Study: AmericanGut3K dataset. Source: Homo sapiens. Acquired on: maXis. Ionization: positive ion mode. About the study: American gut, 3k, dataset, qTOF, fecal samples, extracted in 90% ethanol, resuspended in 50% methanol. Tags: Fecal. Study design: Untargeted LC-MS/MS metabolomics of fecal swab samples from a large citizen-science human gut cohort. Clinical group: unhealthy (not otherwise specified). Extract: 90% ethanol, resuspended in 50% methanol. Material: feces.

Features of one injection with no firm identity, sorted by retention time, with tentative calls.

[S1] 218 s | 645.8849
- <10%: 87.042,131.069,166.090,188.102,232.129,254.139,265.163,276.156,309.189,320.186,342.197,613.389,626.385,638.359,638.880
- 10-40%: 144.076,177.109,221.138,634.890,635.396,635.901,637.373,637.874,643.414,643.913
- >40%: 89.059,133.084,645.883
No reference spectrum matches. No confident formula. Fragments with one fitting formula: 89.059 C4H9O2+.

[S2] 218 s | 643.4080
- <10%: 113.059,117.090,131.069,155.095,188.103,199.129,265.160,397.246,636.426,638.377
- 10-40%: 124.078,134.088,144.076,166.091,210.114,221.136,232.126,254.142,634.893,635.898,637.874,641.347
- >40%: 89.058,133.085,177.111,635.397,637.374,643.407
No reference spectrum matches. No confident formula. Fragments with one fitting formula: 131.069 C6H11O3+, 89.058 C4H9O2+.

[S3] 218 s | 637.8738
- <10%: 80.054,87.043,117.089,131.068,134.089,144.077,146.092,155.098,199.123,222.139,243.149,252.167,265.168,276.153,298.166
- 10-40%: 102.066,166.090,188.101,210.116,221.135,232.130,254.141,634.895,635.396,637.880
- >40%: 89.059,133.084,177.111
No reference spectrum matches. No confident formula. Fragments with one fitting formula: 89.059 C4H9O2+, 87.043 C4H7O2+.

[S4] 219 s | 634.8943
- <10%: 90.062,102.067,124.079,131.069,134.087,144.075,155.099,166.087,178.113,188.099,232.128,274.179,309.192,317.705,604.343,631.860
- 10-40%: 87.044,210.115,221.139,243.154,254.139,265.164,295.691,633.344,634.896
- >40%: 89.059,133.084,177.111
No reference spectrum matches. No confident formula. Fragments with one fitting formula: 144.075 C5H10N3O2+, 131.069 C6H11O3+, 89.059 C4H9O2+, 87.044 C4H7O2+.

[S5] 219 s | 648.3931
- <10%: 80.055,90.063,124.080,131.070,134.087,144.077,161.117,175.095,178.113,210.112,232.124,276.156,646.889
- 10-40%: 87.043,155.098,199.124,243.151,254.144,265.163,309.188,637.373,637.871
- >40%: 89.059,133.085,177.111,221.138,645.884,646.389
Ion formula probably C32H58NO12+. This scan alone may not settle the call. Confidence 0.83.
Peak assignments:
309.188 = C14H29O7+
276.156 = C16H22NO3+
265.163 = C12H25O6+
221.138 = C10H21O5+
175.095 = C8H15O4+
161.117 = C8H17O3+
131.070 = C6H11O3+
89.059 = C4H9O2+
87.043 = C4H7O2+

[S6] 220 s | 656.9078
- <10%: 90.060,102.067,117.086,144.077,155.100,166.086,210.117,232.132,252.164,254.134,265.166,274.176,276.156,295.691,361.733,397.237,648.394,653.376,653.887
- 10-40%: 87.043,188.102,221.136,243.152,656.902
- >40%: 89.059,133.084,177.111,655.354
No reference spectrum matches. No confident formula. Fragments with one fitting formula: 166.086 C9H12NO2+, 89.059 C4H9O2+, 87.043 C4H7O2+.

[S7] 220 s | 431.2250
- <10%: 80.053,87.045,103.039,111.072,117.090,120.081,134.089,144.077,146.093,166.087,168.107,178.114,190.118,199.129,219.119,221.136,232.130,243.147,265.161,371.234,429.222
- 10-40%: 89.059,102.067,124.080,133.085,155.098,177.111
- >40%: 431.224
C19H36NaO9+; most likely C19H36O9 as [M+Na]+. No structure assigned. Another ion of the same compound would help confirm this. Confidence 0.86.
Peak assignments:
265.161 = C12H25O6+
221.136 = C10H21O5+
199.129 = C9H20NaO3+
117.090 = C6H13O2+
89.059 = C4H9O2+

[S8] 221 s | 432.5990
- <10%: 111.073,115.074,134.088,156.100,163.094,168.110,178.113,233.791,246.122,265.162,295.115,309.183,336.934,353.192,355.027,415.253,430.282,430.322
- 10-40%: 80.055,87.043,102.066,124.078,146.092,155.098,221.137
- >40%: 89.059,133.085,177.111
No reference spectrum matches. No confident formula. Fragments with one fitting formula: 89.059 C4H9O2+, 87.043 C4H7O2+.

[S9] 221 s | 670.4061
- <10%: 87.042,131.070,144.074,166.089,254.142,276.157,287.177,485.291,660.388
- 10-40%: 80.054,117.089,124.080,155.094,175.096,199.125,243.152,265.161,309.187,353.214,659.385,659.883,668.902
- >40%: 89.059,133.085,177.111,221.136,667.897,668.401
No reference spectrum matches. No confident formula. Fragments with one fitting formula: 131.070 C6H11O3+, 89.059 C4H9O2+, 87.042 C4H7O2+.

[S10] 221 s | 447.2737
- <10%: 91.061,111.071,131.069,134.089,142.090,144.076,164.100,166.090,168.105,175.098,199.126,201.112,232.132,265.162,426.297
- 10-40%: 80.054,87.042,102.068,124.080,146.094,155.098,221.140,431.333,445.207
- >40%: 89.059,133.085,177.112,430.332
Ion formula probably C26H39O6+. This scan alone may not settle the call. Confidence 0.80.
Peak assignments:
265.162 = C12H25O6+
131.069 = C6H11O3+

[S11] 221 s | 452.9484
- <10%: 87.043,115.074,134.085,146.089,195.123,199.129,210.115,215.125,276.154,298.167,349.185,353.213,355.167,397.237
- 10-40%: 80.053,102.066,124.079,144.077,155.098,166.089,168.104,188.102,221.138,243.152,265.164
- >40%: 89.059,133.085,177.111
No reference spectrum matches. Tentative formulas, best first: C12H17BrCl2KN4O3+, score 0.32. Fragments with one fitting formula: 89.059 C4H9O2+, 87.043 C4H7O2+.

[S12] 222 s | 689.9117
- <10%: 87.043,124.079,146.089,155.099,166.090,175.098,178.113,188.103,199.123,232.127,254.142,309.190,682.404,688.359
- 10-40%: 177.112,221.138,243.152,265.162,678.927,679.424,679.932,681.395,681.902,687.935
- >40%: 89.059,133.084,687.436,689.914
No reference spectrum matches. No confident formula. Fragments with one fitting formula: 89.059 C4H9O2+, 87.043 C4H7O2+.

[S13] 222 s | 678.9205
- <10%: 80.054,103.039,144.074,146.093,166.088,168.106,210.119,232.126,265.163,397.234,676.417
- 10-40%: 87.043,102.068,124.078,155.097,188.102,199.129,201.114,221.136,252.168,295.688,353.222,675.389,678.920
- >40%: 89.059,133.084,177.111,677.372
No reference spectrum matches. No confident formula. Fragments with one fitting formula: 89.059 C4H9O2+, 87.043 C4H7O2+.

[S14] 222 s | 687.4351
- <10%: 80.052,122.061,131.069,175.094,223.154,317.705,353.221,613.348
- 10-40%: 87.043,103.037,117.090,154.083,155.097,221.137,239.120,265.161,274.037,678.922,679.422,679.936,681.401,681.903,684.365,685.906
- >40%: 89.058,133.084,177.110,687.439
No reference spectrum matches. No confident formula. Fragments with one fitting formula: 117.090 C6H13O2+, 103.037 C4H7O3+, 89.058 C4H9O2+, 87.043 C4H7O2+.

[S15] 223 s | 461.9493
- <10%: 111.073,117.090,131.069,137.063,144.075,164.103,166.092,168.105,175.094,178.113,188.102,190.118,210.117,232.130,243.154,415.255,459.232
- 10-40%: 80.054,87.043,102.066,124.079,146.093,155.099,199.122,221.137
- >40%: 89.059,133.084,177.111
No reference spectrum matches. No confident formula. Fragments with one fitting formula: 144.075 C5H10N3O2+, 89.059 C4H9O2+, 87.043 C4H7O2+.

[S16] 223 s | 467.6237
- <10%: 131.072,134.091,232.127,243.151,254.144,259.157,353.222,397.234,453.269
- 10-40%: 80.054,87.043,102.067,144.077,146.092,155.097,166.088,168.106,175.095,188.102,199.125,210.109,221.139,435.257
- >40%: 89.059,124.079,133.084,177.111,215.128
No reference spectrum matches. No confident formula. Fragments with one fitting formula: 89.059 C4H9O2+, 87.043 C4H7O2+.

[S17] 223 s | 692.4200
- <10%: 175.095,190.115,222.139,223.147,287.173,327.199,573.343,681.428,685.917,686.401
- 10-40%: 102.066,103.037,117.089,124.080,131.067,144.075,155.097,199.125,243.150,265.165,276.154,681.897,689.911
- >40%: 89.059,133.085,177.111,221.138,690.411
Ion formula probably C34H62NO13+. This scan alone may not settle the call. Confidence 0.87.
Peak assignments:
573.343 = C26H53O13+
327.199 = C14H31O8+
265.165 = C15H23NO3+•
223.147 = C17H19+
221.138 = C13H19NO2+•
175.095 = C8H15O4+
117.089 = C6H13O2+
89.059 = C4H9O2+

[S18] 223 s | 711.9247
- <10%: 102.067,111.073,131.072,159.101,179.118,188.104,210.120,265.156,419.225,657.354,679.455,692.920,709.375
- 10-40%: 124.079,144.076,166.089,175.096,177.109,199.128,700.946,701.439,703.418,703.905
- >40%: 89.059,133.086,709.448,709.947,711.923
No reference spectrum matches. No confident formula. Fragments with one fitting formula: 159.101 C8H15O3+, 89.059 C4H9O2+.

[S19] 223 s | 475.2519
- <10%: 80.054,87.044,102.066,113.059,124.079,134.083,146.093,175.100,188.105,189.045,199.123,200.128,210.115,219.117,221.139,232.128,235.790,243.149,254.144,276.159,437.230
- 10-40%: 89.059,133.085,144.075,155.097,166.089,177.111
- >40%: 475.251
C21H40NaO10+; most likely C21H40O10 as [M+Na]+. No structure assigned. Another ion of the same compound would help confirm this. Confidence 0.74.
Peak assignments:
475.251 = precursor
437.230 = C18H38NaO10+ (loss of C3H2)
113.059 = C6H9O2+
89.059 = C4H9O2+
87.044 = C4H7O2+
